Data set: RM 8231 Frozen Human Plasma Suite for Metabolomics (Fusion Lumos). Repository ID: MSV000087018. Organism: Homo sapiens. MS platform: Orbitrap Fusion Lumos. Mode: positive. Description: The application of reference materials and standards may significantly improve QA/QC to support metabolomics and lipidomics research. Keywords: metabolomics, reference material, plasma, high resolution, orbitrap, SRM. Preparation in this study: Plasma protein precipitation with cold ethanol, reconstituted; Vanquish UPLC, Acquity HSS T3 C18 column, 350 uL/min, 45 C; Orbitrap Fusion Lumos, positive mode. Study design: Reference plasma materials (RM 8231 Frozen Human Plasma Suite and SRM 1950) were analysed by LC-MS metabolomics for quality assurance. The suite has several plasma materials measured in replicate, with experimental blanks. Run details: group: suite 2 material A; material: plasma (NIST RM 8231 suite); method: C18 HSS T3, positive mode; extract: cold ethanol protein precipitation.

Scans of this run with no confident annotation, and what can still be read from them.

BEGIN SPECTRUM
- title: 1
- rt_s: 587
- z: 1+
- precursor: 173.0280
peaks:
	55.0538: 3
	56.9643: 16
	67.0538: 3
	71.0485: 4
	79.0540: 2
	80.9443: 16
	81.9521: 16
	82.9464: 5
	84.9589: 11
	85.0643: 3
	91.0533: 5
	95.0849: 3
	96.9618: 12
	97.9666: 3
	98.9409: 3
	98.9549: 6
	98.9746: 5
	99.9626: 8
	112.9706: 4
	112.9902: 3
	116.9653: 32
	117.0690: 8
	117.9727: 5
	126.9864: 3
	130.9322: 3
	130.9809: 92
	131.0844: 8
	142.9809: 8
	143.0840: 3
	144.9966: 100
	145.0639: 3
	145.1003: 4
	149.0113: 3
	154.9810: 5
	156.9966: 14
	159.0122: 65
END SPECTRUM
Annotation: Likely inorganic or metal-containing ion. This scan alone may not settle the call. Confidence 0.78.

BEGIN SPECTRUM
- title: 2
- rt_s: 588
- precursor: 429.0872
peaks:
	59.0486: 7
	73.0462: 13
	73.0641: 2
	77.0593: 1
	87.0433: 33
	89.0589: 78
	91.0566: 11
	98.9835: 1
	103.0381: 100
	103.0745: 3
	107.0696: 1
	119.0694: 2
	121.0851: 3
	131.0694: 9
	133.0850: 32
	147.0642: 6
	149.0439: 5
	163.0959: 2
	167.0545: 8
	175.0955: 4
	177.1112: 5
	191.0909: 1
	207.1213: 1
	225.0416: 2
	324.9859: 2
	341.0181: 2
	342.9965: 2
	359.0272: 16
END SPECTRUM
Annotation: Likely siloxane background ion. This scan alone may not settle the call. Confidence 0.93.

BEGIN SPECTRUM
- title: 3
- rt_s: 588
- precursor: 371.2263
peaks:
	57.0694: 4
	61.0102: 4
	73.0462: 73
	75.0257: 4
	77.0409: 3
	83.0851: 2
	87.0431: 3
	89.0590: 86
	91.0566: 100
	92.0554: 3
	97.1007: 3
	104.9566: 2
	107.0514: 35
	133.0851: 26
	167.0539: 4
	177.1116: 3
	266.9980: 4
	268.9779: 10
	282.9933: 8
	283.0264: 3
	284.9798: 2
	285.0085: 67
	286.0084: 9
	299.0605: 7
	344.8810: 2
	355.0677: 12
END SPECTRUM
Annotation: Likely siloxane background ion. Confidence 0.95.
